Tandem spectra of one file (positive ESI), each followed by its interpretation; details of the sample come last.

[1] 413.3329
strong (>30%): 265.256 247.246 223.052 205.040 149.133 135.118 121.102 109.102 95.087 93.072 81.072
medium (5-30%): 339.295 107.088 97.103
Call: Fragments with one fitting formula: 149.133 C11H17+, 121.102 C9H13+, 109.102 C8H13+. Observed at 494 s.

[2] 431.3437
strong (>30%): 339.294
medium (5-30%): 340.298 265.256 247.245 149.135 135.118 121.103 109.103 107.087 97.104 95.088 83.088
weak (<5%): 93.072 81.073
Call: Tentative formulas, best first: C30H43N2+, score 0.28. Observed at 495 s.

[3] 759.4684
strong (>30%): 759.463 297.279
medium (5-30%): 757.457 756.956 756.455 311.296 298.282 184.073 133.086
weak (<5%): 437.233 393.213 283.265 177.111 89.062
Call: Tentative composition C39H69NO11P+. What was isolated is the M+1 isotope of that ion. Observed at 498 s.

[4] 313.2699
strong (>30%): 313.270 [C19H37O3+ precursor]
medium (5-30%): 257.243 239.234 [C16H31O+ loss of C3H6O2] 109.100 [C8H13+] 103.075 [C5H11O2+] 97.100 [C7H13+] 95.084 [C7H11+] 85.101 [C6H13+] 83.085 [C6H11+] 81.069 [C6H9+] 71.086 [C5H11+]
weak (<5%): 275.254 123.114 89.060
Call: Tentatively the lipid MG 16:0 (C19H38O4, [M+H-H2O]+). Observed at 506 s.

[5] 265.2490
strong (>30%): 265.249 [C18H33O+ precursor] 149.131 [C11H17+ loss of C7H16O] 135.113 121.099 109.100 [C8H13+ loss of C10H20O] 107.084 [C8H11+ loss of C10H22O] 95.085 [C7H11+ loss of C11H22O] 93.069 [C7H9+ loss of C11H24O] 83.085 [C6H11+ loss of C12H22O] 81.069 [C6H9+ loss of C12H24O] 79.054 [C6H7+ loss of C12H26O]
medium (5-30%): 247.238 97.102 [C7H13+ loss of C11H20O] 69.070 [C5H9+ loss of C13H24O]
Call: Composition C18H33O+; not identified further. Class: Fatty Acyls. Observed at 516 s.

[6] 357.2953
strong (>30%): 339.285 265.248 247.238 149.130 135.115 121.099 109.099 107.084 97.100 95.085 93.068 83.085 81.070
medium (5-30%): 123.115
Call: Composition C21H41O4+; not identified further. Observed at 517 s.

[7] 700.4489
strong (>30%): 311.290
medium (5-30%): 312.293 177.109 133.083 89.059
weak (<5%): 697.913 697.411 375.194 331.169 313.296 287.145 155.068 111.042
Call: Tentative composition C35H68NNaO9P+. A better scan would help confirm this. Much of the strong signal is not assigned to this ion. Observed at 520 s.

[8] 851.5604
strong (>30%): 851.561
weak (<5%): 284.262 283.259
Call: Tentative composition C42H84NaO15+. Another ion of the same compound would help confirm this. Observed at 524 s.

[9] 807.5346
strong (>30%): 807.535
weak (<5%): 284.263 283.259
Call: Tentative composition C44H81KO8P+. Another ion of the same compound would help confirm this. Observed at 525 s.

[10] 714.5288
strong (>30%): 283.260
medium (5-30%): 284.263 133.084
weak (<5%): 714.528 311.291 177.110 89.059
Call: Tentative composition C36H76NO12+. A better scan would help confirm this. Much of the strong signal is not assigned to this ion. Observed at 529 s.

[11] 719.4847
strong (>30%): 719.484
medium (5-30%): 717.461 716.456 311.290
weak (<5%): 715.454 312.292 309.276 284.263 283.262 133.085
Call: Tentative composition C36H72NaO12+. Another ion of the same compound would help confirm this. Observed at 530 s.

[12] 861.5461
strong (>30%): 861.547 [C45H82O13P+ precursor]
medium (5-30%): 297.275 [C19H37O2+]
weak (<5%): 859.530 381.296 [C23H41O4+] 299.282 298.280
Call: C45H82O13P+; most likely C45H81O13P as [M+H]+. No structure assigned. A better scan would help confirm this. Observed at 540 s.

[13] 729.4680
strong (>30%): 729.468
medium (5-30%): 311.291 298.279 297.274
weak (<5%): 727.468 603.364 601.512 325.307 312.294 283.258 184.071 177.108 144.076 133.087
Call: Tentative composition C39H70O10P+. Another ion of the same compound would help confirm this. Observed at 544 s.

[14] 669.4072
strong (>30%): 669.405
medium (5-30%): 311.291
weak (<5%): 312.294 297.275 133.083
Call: Tentative composition C34H63NaO9P+. Another ion of the same compound would help confirm this. Observed at 545 s.

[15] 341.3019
strong (>30%): 341.302 [C21H41O3+ precursor]
medium (5-30%): 285.276 [C18H37O2+ loss of C3H4O] 267.266 [C18H35O+ loss of C3H6O2] 109.100 [C8H13+] 95.085 [C7H11+] 85.101 [C6H13+] 83.086 [C6H11+] 81.070 [C6H9+] 71.086 [C5H11+]
weak (<5%): 286.280 139.113 [C9H15O+] 123.112 103.074 [C5H11O2+] 97.100 [C7H13+]
Call: Probably MG 18:0, C21H42O4, as [M+H-H2O]+. Observed at 546 s.

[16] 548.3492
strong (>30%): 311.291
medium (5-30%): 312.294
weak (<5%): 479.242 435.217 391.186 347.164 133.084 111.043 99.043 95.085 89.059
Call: Tentative formulas, best first: C31H51NO5P+, score 0.08. Observed at 552 s.

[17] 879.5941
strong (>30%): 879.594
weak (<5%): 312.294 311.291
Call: Tentative composition C44H88NaO15+. Another ion of the same compound would help confirm this. Observed at 561 s.

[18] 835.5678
strong (>30%): 835.568 [C42H84NaO14+ precursor]
weak (<5%): 312.294 311.291 [C20H39O2+]
Call: Tentatively CCCCCCCCCCCCCCCCCC(=O)OCCOCCOCCOCCOCCOCCOCCOCCOCCOCCOCCOCCO or a related isomer (C42H84O14, [M+Na]+). Class: Fatty Acyls. Another ion of the same compound would help confirm this. Observed at 561 s.

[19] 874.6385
strong (>30%): 311.291 [C20H39O2+]
medium (5-30%): 874.639 [C44H92NO15+ precursor] 312.294 133.084
weak (<5%): 857.613 313.297 177.110 89.060
Call: C44H92NO15+; most likely C44H88O15 as [M+NH4]+. No structure assigned. A better scan would help confirm this. Observed at 562 s.
Candidates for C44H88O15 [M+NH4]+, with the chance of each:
16% CCCCCCCCCCCCCCCCCC(=O)OCCOCCOCCOCCOCCOCCOCCOCCOCCOCCOCCOCCOCCO (in silico)
84% something else

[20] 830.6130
strong (>30%): 311.291 [C20H39O2+]
medium (5-30%): 830.612 [C42H88NO14+ precursor] 312.294 133.084 [C6H13O3+]
weak (<5%): 313.298 177.110 89.059
Call: [M+NH4]+ of C42H84O14; probably CCCCCCCCCCCCCCCCCC(=O)OCCOCCOCCOCCOCCOCCOCCOCCOCCOCCOCCOCCO or a near isomer. Class: Fatty Acyls. Observed at 563 s.
Candidates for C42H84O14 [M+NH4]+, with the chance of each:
72% CCCCCCCCCCCCCCCCCC(=O)OCCOCCOCCOCCOCCOCCOCCOCCOCCOCCOCCOCCO
28% something else

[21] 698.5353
strong (>30%): 311.291 [C20H39O2+]
medium (5-30%): 312.295
weak (<5%): 698.537 [C36H76NO11+ precursor] 313.296 133.084 [C6H13O3+]
Call: [M+NH4]+ of C36H72O11; probably CCCCCCCCCCCCCCCCCC(=O)OCCOCCOCCOCCOCCOCCOCCOCCOCCO or a near isomer. Class: Fatty Acyls. Observed at 567 s.
Candidates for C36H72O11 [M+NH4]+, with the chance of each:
74% CCCCCCCCCCCCCCCCCC(=O)OCCOCCOCCOCCOCCOCCOCCOCCOCCO
26% something else

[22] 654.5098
strong (>30%): 311.291 [C20H39O2+]
medium (5-30%): 312.294
weak (<5%): 313.298 133.084
Call: [M+NH4]+ of C34H68O10; probably CCCCCCCCCCCCCCCCCC(=O)OCCOCCOCCOCCOCCOCCOCCOCCO or a near isomer. Class: Fatty Acyls. Observed at 568 s.
Candidates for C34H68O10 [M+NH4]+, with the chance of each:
74% CCCCCCCCCCCCCCCCCC(=O)OCCOCCOCCOCCOCCOCCOCCOCCO
26% something else

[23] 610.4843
strong (>30%): 311.291 [C20H39O2+]
medium (5-30%): 312.295
weak (<5%): 313.298 133.084
Call: Tentatively CCCCCCCCCCCCCCCCCC(=O)OCCOCCOCCOCCOCCOCCOCCO or a related isomer (C32H64O9, [M+NH4]+). Class: Fatty Acyls. Observed at 569 s.
Candidates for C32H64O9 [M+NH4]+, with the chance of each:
58% CCCCCCCCCCCCCCCCCC(=O)OCCOCCOCCOCCOCCOCCOCCO
42% something else

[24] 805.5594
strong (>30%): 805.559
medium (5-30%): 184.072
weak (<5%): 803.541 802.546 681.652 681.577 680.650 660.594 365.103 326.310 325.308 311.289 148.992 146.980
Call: Tentative composition C46H79NO8P+. What was isolated is the M+1 isotope of that ion. Observed at 580 s.

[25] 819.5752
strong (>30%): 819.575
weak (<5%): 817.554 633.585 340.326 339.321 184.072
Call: Tentative composition C47H81NO8P+. What was isolated is the M+1 isotope of that ion. Observed at 597 s.

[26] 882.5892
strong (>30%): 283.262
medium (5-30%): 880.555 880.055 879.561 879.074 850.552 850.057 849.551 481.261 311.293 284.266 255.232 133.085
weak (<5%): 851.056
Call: Tentative composition C52H83NO8P+. What was isolated is the M+2 isotope of that ion. Observed at 690 s.

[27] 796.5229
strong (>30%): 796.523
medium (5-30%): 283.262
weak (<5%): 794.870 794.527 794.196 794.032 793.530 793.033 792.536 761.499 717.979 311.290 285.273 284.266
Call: Tentative composition C45H76NNaO7P+. Another ion of the same compound would help confirm this. Observed at 704 s.

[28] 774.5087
strong (>30%): 774.509 [C44H73NO8P+ precursor]
medium (5-30%): 283.262 [C18H35O2+]
weak (<5%): 772.538 772.029 771.576 771.026 770.524 311.292 [C20H39O2+] 284.265 111.091 110.070
Call: Tentative composition C44H73NO8P+. A better scan would help confirm this. Observed at 706 s.

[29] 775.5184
strong (>30%): 775.518 [C43H77NaO8P+ precursor]
weak (<5%): 312.298 311.294 [C20H39O2+] 284.266 283.263 [C18H35O2+]
Call: Tentatively the lipid PA 40:4 (C43H77O8P, [M+Na]+). Another ion of the same compound would help confirm this. Observed at 735 s.

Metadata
Source given for the study: food metagenome
MS platform: maXis
Method: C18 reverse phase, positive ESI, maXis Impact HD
Extract: ethanol-water
Material: food
Dataset: GFOP - Food - Plate1-26;28
Repository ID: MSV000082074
